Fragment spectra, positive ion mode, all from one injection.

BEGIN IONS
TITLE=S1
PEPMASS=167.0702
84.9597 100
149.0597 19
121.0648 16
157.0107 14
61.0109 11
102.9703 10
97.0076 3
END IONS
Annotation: The ion is C9H11O3+. Much of the strong signal is not assigned to this ion. tR 2.7 min.

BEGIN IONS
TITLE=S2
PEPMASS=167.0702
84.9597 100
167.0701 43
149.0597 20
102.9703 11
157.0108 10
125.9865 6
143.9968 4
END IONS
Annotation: The ion is C9H11O3+. This scan alone may not settle the call. Much of the strong signal is not assigned to this ion. tR 2.7 min.

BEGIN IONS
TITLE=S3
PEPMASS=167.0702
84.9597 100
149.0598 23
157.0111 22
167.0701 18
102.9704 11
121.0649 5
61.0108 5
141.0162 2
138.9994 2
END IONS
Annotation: The ion is C9H11O3+. Much of the strong signal is not assigned to this ion. tR 2.7 min.

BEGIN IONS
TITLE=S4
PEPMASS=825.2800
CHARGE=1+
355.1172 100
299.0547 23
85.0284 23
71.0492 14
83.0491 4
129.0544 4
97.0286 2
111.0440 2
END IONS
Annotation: [M+H]+ of C38H48O20; a weak lead is CC(C)=CCc1c(OC2OC(CO)C(O)C(O)C2O)cc(O)c2c(=O)c(OC3OC(C)C(OC4OC(CO)C(O)C(O)C4O)C(O)C3O)c(-c3ccc(O)cc3)oc12 or something close to it. Class: Flavonoids. tR 3.0 min.
Peak formulas, by exact mass: m/z 71.0492 C4H7O+ | m/z 83.0491 C5H7O+ | m/z 85.0284 C4H5O2+ | m/z 299.0547 C16H11O6+ | m/z 355.1172 C20H19O6+

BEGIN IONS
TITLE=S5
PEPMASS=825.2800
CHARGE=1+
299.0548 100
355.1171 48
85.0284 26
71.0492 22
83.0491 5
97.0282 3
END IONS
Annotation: [M+H]+ of C38H48O20; a weak lead is CC(C)=CCc1c(OC2OC(CO)C(O)C(O)C2O)cc(O)c2c(=O)c(OC3OC(C)C(OC4OC(CO)C(O)C(O)C4O)C(O)C3O)c(-c3ccc(O)cc3)oc12 or something close to it. Class: Flavonoids. tR 3.0 min.
Peak formulas, by exact mass: m/z 71.0492 C4H7O+ | m/z 83.0491 C5H7O+ | m/z 85.0284 C4H5O2+ | m/z 299.0548 C16H11O6+ | m/z 355.1171 C20H19O6+

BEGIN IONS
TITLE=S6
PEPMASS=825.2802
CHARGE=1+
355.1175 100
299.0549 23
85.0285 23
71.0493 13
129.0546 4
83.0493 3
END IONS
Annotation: [M+H]+ of C38H48O20; a weak lead is CC(C)=CCc1c(OC2OC(CO)C(O)C(O)C2O)cc(O)c2c(=O)c(OC3OC(C)C(OC4OC(CO)C(O)C(O)C4O)C(O)C3O)c(-c3ccc(O)cc3)oc12 or something close to it. Class: Flavonoids. tR 3.0 min.
Peak formulas, by exact mass: m/z 71.0493 C4H7O+ | m/z 85.0285 C4H5O2+ | m/z 129.0546 C6H9O3+ | m/z 299.0549 C16H11O6+ | m/z 355.1175 C20H19O6+

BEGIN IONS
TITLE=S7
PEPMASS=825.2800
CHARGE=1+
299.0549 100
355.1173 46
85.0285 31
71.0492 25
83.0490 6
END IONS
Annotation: [M+H]+ of C38H48O20; a weak lead is CC(C)=CCc1c(OC2OC(CO)C(O)C(O)C2O)cc(O)c2c(=O)c(OC3OC(C)C(OC4OC(CO)C(O)C(O)C4O)C(O)C3O)c(-c3ccc(O)cc3)oc12 or something close to it. Class: Flavonoids. tR 3.0 min.
Peak formulas, by exact mass: m/z 71.0492 C4H7O+ | m/z 83.0490 C5H7O+ | m/z 85.0285 C4H5O2+ | m/z 299.0549 C16H11O6+ | m/z 355.1173 C20H19O6+

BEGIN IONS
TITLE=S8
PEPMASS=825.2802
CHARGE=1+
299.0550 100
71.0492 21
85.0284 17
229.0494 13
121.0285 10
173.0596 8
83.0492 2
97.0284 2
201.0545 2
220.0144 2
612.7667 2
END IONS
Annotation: [M+H]+ of C38H48O20; a weak lead is CC(C)=CCc1c(OC2OC(CO)C(O)C(O)C2O)cc(O)c2c(=O)c(OC3OC(C)C(OC4OC(CO)C(O)C(O)C4O)C(O)C3O)c(-c3ccc(O)cc3)oc12 or something close to it. Class: Flavonoids. tR 3.0 min.
Peak formulas, by exact mass: m/z 71.0492 C4H7O+ | m/z 85.0284 C4H5O2+ | m/z 121.0285 C7H5O2+ | m/z 173.0596 C11H9O2+ | m/z 229.0494 C13H9O4+ | m/z 299.0550 C16H11O6+

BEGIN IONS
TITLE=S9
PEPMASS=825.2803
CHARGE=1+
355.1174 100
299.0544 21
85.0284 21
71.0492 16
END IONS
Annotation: [M+H]+ of C38H48O20; a weak lead is CC(C)=CCc1c(OC2OC(CO)C(O)C(O)C2O)cc(O)c2c(=O)c(OC3OC(C)C(OC4OC(CO)C(O)C(O)C4O)C(O)C3O)c(-c3ccc(O)cc3)oc12 or something close to it. Class: Flavonoids. tR 3.0 min.
Peak formulas, by exact mass: m/z 71.0492 C4H7O+ | m/z 85.0284 C4H5O2+ | m/z 299.0544 C16H11O6+ | m/z 355.1174 C20H19O6+

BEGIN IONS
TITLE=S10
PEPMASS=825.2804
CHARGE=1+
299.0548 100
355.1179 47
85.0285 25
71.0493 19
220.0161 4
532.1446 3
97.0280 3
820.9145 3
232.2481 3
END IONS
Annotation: [M+H]+ of C38H48O20; a weak lead is CC(C)=CCc1c(OC2OC(CO)C(O)C(O)C2O)cc(O)c2c(=O)c(OC3OC(C)C(OC4OC(CO)C(O)C(O)C4O)C(O)C3O)c(-c3ccc(O)cc3)oc12 or something close to it. Class: Flavonoids. tR 3.0 min.
Peak formulas, by exact mass: m/z 71.0493 C4H7O+ | m/z 85.0285 C4H5O2+ | m/z 299.0548 C16H11O6+ | m/z 355.1179 C20H19O6+

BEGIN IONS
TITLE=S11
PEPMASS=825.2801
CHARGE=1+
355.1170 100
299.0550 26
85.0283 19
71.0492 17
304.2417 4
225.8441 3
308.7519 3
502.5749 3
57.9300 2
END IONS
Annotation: [M+H]+ of C38H48O20; a weak lead is CC(C)=CCc1c(OC2OC(CO)C(O)C(O)C2O)cc(O)c2c(=O)c(OC3OC(C)C(OC4OC(CO)C(O)C(O)C4O)C(O)C3O)c(-c3ccc(O)cc3)oc12 or something close to it. Class: Flavonoids. tR 3.1 min.
Peak formulas, by exact mass: m/z 71.0492 C4H7O+ | m/z 85.0283 C4H5O2+ | m/z 299.0550 C16H11O6+ | m/z 355.1170 C20H19O6+

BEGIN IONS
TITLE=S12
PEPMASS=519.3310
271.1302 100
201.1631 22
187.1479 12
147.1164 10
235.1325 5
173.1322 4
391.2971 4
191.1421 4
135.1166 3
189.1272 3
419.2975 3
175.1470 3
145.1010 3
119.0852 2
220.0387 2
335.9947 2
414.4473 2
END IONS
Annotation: Ion formula probably C30H47O7+. tR 5.2 min.

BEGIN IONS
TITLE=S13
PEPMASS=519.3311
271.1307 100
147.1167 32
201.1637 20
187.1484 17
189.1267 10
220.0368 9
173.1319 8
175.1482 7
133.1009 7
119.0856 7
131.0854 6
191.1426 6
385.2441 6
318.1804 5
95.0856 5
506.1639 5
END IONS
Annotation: Ion formula probably C30H47O7+. tR 5.2 min.

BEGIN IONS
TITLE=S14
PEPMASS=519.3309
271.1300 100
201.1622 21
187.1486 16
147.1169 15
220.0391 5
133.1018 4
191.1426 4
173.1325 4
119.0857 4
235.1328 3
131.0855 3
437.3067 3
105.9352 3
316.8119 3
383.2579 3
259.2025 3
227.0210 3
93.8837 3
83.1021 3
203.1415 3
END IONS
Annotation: Ion formula probably C30H47O7+. The call may need more than this one scan. Much of the strong signal is not assigned to this ion. tR 5.2 min.

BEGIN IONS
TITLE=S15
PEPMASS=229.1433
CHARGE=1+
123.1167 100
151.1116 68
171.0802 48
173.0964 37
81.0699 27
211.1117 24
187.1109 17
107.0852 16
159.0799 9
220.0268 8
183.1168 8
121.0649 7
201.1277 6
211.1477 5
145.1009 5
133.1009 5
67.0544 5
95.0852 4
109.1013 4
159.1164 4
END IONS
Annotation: Likely formula C12H20O4 ([M+H]+, ion C12H21O4+). tR 5.5 min.
Peak formulas, by exact mass: m/z 67.0544 C5H7+ | m/z 81.0699 C6H9+ | m/z 95.0852 C7H11+ | m/z 107.0852 C8H11+ | m/z 109.1013 C8H13+ | m/z 121.0649 C8H9O+ | m/z 123.1167 C9H15+ | m/z 133.1009 C10H13+ | m/z 145.1009 C11H13+ | m/z 151.1116 C10H15O+ | m/z 159.0799 C11H11O+

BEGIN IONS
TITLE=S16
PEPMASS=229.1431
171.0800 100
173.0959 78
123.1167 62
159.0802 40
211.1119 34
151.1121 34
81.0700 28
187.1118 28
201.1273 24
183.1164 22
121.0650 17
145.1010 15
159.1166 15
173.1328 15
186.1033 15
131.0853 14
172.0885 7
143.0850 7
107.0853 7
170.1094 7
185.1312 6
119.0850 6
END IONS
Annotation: Likely formula C12H20O4 ([M+H]+, ion C12H21O4+). tR 5.6 min.

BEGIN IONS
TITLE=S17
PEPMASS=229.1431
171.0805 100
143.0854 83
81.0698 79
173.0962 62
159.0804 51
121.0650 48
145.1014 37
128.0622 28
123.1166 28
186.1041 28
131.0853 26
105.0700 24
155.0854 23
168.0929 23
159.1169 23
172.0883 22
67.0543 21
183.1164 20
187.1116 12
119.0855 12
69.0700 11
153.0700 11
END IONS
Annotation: Likely formula C12H20O4 ([M+H]+, ion C12H21O4+). tR 5.6 min.
Peak formulas, by exact mass: m/z 67.0543 C5H7+ | m/z 69.0700 C5H9+ | m/z 81.0698 C6H9+ | m/z 105.0700 C8H9+ | m/z 119.0855 C9H11+ | m/z 121.0650 C8H9O+ | m/z 123.1166 C9H15+ | m/z 128.0622 C10H8+• | m/z 131.0853 C10H11+ | m/z 143.0854 C11H11+ | m/z 145.1014 C11H13+ | m/z 159.0804 C11H11O+

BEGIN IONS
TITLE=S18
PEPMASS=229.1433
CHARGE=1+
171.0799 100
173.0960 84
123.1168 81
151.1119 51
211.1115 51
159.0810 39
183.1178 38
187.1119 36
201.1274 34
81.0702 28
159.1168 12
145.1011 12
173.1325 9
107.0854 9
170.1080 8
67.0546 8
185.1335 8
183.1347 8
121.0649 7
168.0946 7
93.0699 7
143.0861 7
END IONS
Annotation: Likely formula C12H20O4 ([M+H]+, ion C12H21O4+). tR 5.6 min.

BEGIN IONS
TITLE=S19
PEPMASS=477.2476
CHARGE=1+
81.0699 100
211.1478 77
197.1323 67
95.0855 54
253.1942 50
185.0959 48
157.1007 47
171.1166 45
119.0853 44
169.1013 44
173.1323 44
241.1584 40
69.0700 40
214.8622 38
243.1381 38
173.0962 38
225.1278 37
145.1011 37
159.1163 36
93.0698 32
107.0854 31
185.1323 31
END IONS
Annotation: Likely formula C26H36O8 ([M+H]+, ion C26H37O8+). tR 5.6 min.
Peak formulas, by exact mass: m/z 69.0700 C5H9+ | m/z 81.0699 C6H9+ | m/z 93.0698 C7H9+ | m/z 95.0855 C7H11+ | m/z 107.0854 C8H11+ | m/z 119.0853 C9H11+ | m/z 145.1011 C11H13+ | m/z 157.1007 C12H13+ | m/z 159.1163 C12H15+ | m/z 169.1013 C13H13+ | m/z 171.1166 C13H15+ | m/z 173.0962 C12H13O+ | m/z 173.1323 C13H17+ | m/z 185.0959 C13H13O+ | m/z 185.1323 C14H17+ | m/z 197.1323 C15H17+ | m/z 211.1478 C16H19+ | m/z 225.1278 C16H17O+ | m/z 241.1584 C17H21O+ | m/z 243.1381 C16H19O2+ | m/z 253.1942 C19H25+

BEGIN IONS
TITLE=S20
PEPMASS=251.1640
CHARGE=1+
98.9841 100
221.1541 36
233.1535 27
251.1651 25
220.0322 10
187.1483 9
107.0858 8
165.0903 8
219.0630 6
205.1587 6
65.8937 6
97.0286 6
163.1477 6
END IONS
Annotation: The ion is C15H23O3+. Much of the strong signal is not assigned to this ion. tR 5.6 min.

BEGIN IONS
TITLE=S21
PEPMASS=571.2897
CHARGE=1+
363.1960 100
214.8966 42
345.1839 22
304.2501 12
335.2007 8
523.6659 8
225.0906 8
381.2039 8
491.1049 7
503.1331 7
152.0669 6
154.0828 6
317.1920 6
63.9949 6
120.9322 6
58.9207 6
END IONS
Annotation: Ion formula probably C32H43O9+. tR 5.7 min.
Peak formulas, by exact mass: m/z 225.0906 C15H13O2+ | m/z 335.2007 C23H27O2+ | m/z 345.1839 C24H25O2+ | m/z 363.1960 C24H27O3+

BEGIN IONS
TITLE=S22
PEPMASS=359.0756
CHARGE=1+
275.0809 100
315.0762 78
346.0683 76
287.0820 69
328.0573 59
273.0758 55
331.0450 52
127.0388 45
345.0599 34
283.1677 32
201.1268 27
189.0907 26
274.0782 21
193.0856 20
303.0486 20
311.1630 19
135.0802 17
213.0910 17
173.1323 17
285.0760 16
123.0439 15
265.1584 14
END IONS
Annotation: Ion formula probably C18H15O8+. tR 5.9 min.

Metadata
Preparation in this study: LC-accurate mass MS/MS in positive ESI mode with a PFP column; mixtures of compound standards.
This injection: method: positive ESI, PFP column; run type: standard; material: mixture of reference compounds (metabolites and exposome chemicals)
Project: 2022 CASMI Contest - Raw Data
Tags: CASMI Metabolomics
Repository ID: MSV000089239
